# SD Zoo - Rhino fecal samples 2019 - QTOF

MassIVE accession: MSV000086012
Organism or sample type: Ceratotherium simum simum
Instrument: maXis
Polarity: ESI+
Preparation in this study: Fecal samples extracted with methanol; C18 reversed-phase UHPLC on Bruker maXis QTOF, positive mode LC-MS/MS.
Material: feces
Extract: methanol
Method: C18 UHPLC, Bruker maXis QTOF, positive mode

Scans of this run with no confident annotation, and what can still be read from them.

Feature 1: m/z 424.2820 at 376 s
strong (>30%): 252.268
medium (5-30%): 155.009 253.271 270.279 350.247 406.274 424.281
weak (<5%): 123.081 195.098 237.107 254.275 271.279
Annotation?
Ion formula probably C20H43NO6P+. This scan alone may not settle the call. (p = 0.74).
Peak assignments: 155.009 = C3H8O5P+; 252.268 = C17H34N+; 270.279 = C17H36NO+; 350.247 = C17H37NO4P+ (C3H6O2 lost); 406.274 = C20H41NO5P+ (H2O lost); 424.281 = precursor

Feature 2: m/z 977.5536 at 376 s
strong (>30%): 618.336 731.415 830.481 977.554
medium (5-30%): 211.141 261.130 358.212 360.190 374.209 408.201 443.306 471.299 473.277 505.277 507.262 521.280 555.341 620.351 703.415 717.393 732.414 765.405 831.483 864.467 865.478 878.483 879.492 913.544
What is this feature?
[M+H]+ of C51H76N8O9S; a weak lead is Cyclolinopeptide E, CCC(C)C1NC(=O)C(Cc2ccccc2)NC(=O)C(C(C)CC)NC(=O)C2CCCN2C(=O)C(Cc2ccccc2)NC(=O)C(C(C)C)NC(=O)C(C(C)CC)NC(=O)C(CC[S+](C)[O-])NC1=O or something close to it. Class: Carboxylic acids and derivatives. (p = 0.52).
Peak assignments: 878.483 = C46H68N7O8S+ (C5H9NO lost); 977.554 = precursor
Possible structures for C51H76N8O9S [M+H]+ (probability): CCC(C)C1N=C(O)C(Cc2ccccc2)N=C(O)C(CC(C)C)N=C(O)C2CCCN2C(=O)C(Cc2ccccc2)N=C(O)C(C(C)C)N=C(O)C(CC(C)C)N=C(O)C(CC[S+](C)[O-])N=C1O (0.30); Cyclolinopeptide E, CCC(C)C1NC(=O)C(Cc2ccccc2)NC(=O)C(C(C)CC)NC(=O)C2CCCN2C(=O)C(Cc2ccccc2)NC(=O)C(C(C)C)NC(=O)C(C(C)CC)NC(=O)C(CC[S+](C)[O-])NC1=O (0.10); not listed (0.60)

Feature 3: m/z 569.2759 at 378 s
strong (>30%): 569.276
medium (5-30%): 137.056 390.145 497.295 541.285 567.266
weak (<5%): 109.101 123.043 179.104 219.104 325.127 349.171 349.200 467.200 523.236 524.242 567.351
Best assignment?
Ion formula probably C33H37N4O5+. This scan alone may not settle the call. (p = 0.72).
Peak assignments: 109.101 = C8H13+; 123.043 = C7H7O2+; 137.056 = C3H9N2O4+; 325.127 = C17H17N4O3+; 467.200 = C28H27N4O3+; 523.236 = C31H31N4O4+ (C2H6O lost); 569.276 = precursor

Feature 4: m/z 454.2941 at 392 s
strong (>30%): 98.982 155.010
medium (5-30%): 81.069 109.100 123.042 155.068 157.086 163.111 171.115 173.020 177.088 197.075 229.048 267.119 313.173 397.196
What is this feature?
Tentatively the lipid LPA 18:1 (C21H41O7P, [M+NH4]+). (p = 0.52).
Peak assignments: 81.069 = C6H9+; 98.982 = H4O4P+; 109.100 = C8H13+; 123.042 = C7H7O2+; 155.010 = C3H8O5P+; 155.068 = C8H11O3+; 157.086 = C8H13O3+; 163.111 = C11H15O+; 171.115 = C13H15+; 173.020 = C3H10O6P+; 313.173 = C13H30O6P+

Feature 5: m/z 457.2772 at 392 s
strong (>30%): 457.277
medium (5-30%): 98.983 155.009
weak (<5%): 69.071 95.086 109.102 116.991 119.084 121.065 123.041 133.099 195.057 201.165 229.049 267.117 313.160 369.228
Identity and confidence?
[M+Na]+ of C22H42O8; best candidate, uncertain: Bis[2-(2-butoxyethoxy)ethyl] hexandioate, CCCCOCCOCCOC(=O)CCCCC(=O)OCCOCCOCCCC. This ion alone may not settle the call. (p = 0.50).
Peak assignments: 95.086 = C7H11+; 109.102 = C8H13+; 121.065 = C8H9O+; 123.041 = C5H8NaO2+; 267.117 = C12H20NaO5+; 313.160 = C14H26NaO6+; 369.228 = C20H33O6+ (C2H9NaO2 lost); 457.277 = precursor

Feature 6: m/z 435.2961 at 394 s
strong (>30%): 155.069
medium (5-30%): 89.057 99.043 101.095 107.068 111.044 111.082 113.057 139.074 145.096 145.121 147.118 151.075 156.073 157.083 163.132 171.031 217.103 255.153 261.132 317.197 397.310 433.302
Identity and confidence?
Ion formula probably C22H43O8+. This ion alone may not settle the call. (p = 0.86).
Peak assignments: 89.057 = C4H9O2+; 99.043 = C5H7O2+; 101.095 = C6H13O+; 107.068 = C4H11O3+; 111.044 = C6H7O2+; 139.074 = C8H11O2+; 145.121 = C8H17O2+; 147.118 = C11H15+; 151.075 = C9H11O2+; 155.069 = C8H11O3+; 163.132 = C8H19O3+; 217.103 = C10H17O5+; 261.132 = C12H21O6+; 317.197 = C16H29O6+

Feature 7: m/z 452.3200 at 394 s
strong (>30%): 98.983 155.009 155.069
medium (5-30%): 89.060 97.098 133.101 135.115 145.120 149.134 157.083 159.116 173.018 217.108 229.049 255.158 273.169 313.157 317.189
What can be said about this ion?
Ion formula probably C22H46NO8+. This scan alone may not settle the call. Much of the strong signal is not assigned to this ion.

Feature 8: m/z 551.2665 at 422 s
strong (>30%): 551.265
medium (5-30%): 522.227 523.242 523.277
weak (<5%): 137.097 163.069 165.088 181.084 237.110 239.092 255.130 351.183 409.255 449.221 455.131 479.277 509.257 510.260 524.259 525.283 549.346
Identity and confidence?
Ion formula probably C33H35N4O4+. Class: Tetrapyrroles and derivatives. This scan alone may not settle the call. (p = 0.73).
Peak assignments: 137.097 = C9H13O+; 163.069 = C5H11N2O4+; 181.084 = C10H13O3+; 239.092 = C13H11N4O+; 255.130 = C12H19N2O4+; 449.221 = C30H29N2O2+; 479.277 = C31H35N4O+ (C2O3 lost); 509.257 = C31H33N4O3+ (C2H2O lost); 551.265 = precursor
Possible structures for C33H34N4O4 [M+H]+ (probability): CCCC1=C(C)c2cc3nc(cc4[nH]c(cc5[nH]c6c(c1n2)C(=O)OC(=O)c6c5C)C(CC)C4C)C(C(C)=O)=C3C (0.12); CCC1=C(C)C2=NC1=CC1=NC3=C(C(=O)OC(=O)C3=C1C)C1=NC(=CC3=NC(=C2)C(CC)=C3C)C(C)C1CCCO (in silico) (0.03); not listed (0.85)

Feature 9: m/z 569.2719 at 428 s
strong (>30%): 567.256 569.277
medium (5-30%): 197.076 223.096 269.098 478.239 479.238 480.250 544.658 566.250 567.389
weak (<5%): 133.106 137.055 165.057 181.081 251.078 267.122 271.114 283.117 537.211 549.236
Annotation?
Ion formula probably C33H37N4O5+. This scan alone may not settle the call.

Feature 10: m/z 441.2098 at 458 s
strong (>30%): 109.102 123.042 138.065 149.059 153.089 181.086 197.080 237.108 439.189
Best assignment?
C20H34NaO9+; most likely C20H34O9 as [M+Na]+. No structure assigned. This scan alone may not settle the call. (p = 0.73).
Peak assignments: 109.102 = C8H13+; 149.059 = C9H9O2+; 181.086 = C10H13O3+; 197.080 = C10H13O4+; 237.108 = C11H18NaO4+

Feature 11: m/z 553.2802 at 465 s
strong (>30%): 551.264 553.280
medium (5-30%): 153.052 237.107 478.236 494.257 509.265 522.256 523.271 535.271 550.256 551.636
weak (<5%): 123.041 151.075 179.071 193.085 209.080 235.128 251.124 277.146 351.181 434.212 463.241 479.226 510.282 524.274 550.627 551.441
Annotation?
Ion formula probably C30H42NaO8+. This scan alone may not settle the call.

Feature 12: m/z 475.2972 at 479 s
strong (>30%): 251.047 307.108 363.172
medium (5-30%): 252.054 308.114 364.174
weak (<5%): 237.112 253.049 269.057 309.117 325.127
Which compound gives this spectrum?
C28H44O4P+; most likely C28H43O4P as [M+H]+. No structure assigned. Class: Organic phosphoric acids and derivatives. (p = 0.89).
Peak assignments: 307.108 = C16H20O4P+; 363.172 = C20H28O4P+
Possible structures for C28H43O4P [M+H]+ (probability): bis(2,4-ditert-butylphenyl) hydrogen phosphate, CC(C)(C)c1ccc(OP(=O)(O)Oc2ccc(C(C)(C)C)cc2C(C)(C)C)c(C(C)(C)C)c1 (0.30); bis(2,6-ditert-butylphenyl) hydrogen phosphate, CC(C)(C)c1cccc(C(C)(C)C)c1OP(=O)(O)Oc1c(C(C)(C)C)cccc1C(C)(C)C (0.07); CC(C)(C)CC(C)(C)c1ccc(OP(=O)(O)Oc2ccc(C(C)(C)CC(C)(C)C)cc2)cc1 (0.04); bis(3,5-ditert-butylphenyl) hydrogen phosphate, CC(C)(C)c1cc(OP(=O)(O)Oc2cc(C(C)(C)C)cc(C(C)(C)C)c2)cc(C(C)(C)C)c1 (0.03); not listed (0.56)

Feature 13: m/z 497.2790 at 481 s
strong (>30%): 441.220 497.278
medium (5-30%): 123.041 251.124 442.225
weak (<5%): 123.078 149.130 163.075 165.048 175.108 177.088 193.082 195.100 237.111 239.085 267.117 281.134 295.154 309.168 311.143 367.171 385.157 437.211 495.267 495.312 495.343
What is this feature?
Ion formula probably C24H41N4O5S+. This scan alone may not settle the call.

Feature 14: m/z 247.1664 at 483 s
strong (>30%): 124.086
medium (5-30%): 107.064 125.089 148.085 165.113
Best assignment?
Ion formula probably C12H19N6+. (p = 0.74).
Peak assignments: 124.086 = C6H10N3+; 148.085 = C8H10N3+ (C4H9N3 lost); 165.113 = C8H13N4+ (C4H6N2 lost)

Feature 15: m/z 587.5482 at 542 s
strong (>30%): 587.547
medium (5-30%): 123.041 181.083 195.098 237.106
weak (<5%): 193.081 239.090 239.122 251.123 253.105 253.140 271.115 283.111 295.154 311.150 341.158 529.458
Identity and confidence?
Ion formula probably C36H72N2NaO2+. This ion alone may not settle the call.
